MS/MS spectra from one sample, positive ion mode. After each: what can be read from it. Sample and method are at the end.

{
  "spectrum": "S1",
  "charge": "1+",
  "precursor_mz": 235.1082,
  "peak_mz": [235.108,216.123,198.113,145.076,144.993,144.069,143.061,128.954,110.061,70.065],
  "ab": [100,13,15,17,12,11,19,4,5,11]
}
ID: Ion formula probably C12H15N2O3+. Eluted at 22.8 min. Energy setting: 53.
Possible structures for C12H14N2O3 [M+H]+ (probability): 2-(2',3',4'-trihydroxybutyl)quinoxaline, OCC(O)C(O)Cc1cnc2ccccc2n1 (39%); other (61%)
Peak assignments: 70.065 C4H8N+; 110.061 C6H8NO+; 143.061 C9H7N2+ (loss of C3H8O3); 144.069 C9H8N2+•; 145.076 C9H9N2+ (loss of C3H6O3); 235.108 C12H15N2O3+ (precursor)

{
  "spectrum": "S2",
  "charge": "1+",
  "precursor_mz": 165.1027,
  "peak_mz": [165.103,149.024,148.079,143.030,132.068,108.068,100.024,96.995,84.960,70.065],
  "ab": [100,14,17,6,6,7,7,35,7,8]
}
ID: Ion formula probably C9H13N2O+. Eluted at 22.8 min. Energy setting: 53.

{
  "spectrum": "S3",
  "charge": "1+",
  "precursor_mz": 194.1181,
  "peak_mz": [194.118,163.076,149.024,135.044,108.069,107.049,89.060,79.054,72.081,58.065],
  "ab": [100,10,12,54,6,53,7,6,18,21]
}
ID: C11H16NO2+; most likely C11H15NO2 as [M+H]+. No structure assigned. Eluted at 23.0 min. Energy setting: 53.
Peak assignments: 58.065 C3H8N+; 72.081 C4H10N+; 79.054 C6H7+; 107.049 C7H7O+ (loss of C4H9NO); 135.044 C8H7O2+ (loss of C3H9N); 163.076 C10H11O2+ (loss of CH5N); 194.118 C11H16NO2+ (precursor)

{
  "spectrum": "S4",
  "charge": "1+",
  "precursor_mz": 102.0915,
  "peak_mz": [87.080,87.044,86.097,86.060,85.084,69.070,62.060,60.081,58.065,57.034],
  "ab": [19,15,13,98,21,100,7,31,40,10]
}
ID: The ion is C5H12NO+. Eluted at 23.0 min. Energy setting: 53.
Peak assignments: 57.034 C3H5O+ (loss of C2H7N); 58.065 C3H8N+ (loss of C2H4O); 60.081 C3H10N+ (loss of C2H2O); 62.060 C2H8NO+ (loss of C3H4); 86.060 C4H8NO+ (loss of CH4)

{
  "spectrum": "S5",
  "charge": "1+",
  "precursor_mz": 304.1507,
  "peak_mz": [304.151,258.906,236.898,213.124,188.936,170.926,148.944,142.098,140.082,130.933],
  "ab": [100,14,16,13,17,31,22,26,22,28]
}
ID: Neutral losses: C6H10O5 to 142.098. Small ions: 142.098 C6H12N3O+, 140.082 C6H10N3O+. Formula: undetermined. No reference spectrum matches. Eluted at 22.9 min. Energy setting: 53.

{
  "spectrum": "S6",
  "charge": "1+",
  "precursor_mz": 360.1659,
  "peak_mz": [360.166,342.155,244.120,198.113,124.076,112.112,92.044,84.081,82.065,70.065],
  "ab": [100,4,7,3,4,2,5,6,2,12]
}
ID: Ion formula probably C16H26NO8+. Eluted at 22.8 min. Energy setting: 53.
Peak assignments: 70.065 C4H8N+; 82.065 C5H8N+; 84.081 C5H10N+; 112.112 C7H14N+; 124.076 C7H10NO+; 198.113 C10H16NO3+; 342.155 C16H24NO7+ (loss of H2O); 360.166 C16H26NO8+ (precursor)

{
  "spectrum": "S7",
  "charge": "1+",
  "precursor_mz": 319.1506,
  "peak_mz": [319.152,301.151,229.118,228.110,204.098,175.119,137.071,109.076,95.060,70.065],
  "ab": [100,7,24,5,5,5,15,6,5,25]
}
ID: Ion formula probably C13H23N2O7+. Eluted at 22.9 min. Energy setting: 53.
Peak assignments: 70.065 C4H8N+; 95.060 C5H7N2+; 109.076 C6H9N2+; 137.071 C7H9N2O+; 229.118 C10H17N2O4+ (loss of C3H6O3); 319.152 C13H23N2O7+ (precursor)

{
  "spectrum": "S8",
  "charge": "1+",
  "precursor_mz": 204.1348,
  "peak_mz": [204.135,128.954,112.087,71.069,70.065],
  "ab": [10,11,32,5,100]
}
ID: Ion formula probably C8H18N3O3+. Eluted at 22.8 min. Energy setting: 53.
Peak assignments: 70.065 C4H8N+; 112.087 C5H10N3+ (loss of C3H8O3); 204.135 C8H18N3O3+ (precursor)

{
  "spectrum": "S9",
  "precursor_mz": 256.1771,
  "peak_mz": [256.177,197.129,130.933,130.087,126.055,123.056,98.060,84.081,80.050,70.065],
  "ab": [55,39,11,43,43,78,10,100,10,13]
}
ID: Ion formula probably C11H22N5O2+. The call may need more than this one scan. Eluted at 22.9 min. Energy setting: 53.
Possible structures for C11H21N5O2 [M+H]+ (probability): NC(N)=NCCCCNC(=O)C1CCCN1C=O (24%); other (76%)
Peak assignments: 70.065 C4H8N+; 80.050 C5H6N+; 84.081 C5H10N+; 98.060 C5H8NO+; 123.056 C6H7N2O+; 126.055 C6H8NO2+; 130.087 C6H12NO2+; 197.129 C10H17N2O2+ (loss of CH5N3); 256.177 C11H22N5O2+ (precursor)

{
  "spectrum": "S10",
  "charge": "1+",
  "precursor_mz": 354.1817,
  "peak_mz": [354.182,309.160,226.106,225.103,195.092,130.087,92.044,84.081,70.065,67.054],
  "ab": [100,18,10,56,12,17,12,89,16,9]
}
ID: Neutral losses: CH3NO to 309.160. Candidate ion formulas, none certain: C20H24N3O3+ 0.80. If right, neutral C20H23N3O3, [M+H]+. Under C20H24N3O3+: assigned ions: 309.160 C19H21N2O2+, 225.103 C14H13N2O+, 195.092 C13H11N2+, 130.087 C6H12NO2+, 84.081 C5H10N+, 70.065 C4H8N+, 67.054 C5H7+. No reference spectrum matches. Eluted at 22.8 min. Energy setting: 53.

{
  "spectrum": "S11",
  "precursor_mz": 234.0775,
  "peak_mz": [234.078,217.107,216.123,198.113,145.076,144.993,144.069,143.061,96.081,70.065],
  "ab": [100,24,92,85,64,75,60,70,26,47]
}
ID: Ion formula probably C7H17NNaO4S+. The call may need more than this one scan. The spectrum may be mixed. Eluted at 22.8 min. Energy setting: 53.

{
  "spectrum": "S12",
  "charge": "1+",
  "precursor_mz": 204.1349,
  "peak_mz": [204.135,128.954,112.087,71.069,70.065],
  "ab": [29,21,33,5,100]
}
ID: Ion formula probably C8H18N3O3+. Eluted at 23.0 min. Energy setting: 53.
Peak assignments: 70.065 C4H8N+; 112.087 C5H10N3+ (loss of C3H8O3); 204.135 C8H18N3O3+ (precursor)

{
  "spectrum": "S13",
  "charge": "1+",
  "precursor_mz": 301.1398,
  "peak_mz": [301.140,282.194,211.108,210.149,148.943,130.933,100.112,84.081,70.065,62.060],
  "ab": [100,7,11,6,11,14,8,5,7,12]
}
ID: Small ions: 100.112 C6H14N+, 84.081 C5H10N+, 70.065 C4H8N+, 62.060 C2H8NO+. Commonly read as 84.081 (lysine or pipecolate immonium), 70.065 (proline immonium), though other structures fit. Formula: undetermined. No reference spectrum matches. Eluted at 22.8 min. Energy setting: 53.

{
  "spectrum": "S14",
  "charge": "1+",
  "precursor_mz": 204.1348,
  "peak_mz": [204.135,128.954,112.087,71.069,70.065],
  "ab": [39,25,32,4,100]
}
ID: Ion formula probably C8H18N3O3+. Eluted at 23.0 min. Energy setting: 53.
Peak assignments: 70.065 C4H8N+; 112.087 C5H10N3+ (loss of C3H8O3); 204.135 C8H18N3O3+ (precursor)

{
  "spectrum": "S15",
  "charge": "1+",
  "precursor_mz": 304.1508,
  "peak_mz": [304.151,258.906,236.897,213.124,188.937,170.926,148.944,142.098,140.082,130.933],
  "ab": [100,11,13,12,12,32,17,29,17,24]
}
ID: Ion formula probably C12H22N3O6+. The call may need more than this one scan. Eluted at 22.9 min. Energy setting: 53.

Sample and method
Source given for the study: Mus musculus
MS platform: Thermo Q Exactive Orbitrap
Run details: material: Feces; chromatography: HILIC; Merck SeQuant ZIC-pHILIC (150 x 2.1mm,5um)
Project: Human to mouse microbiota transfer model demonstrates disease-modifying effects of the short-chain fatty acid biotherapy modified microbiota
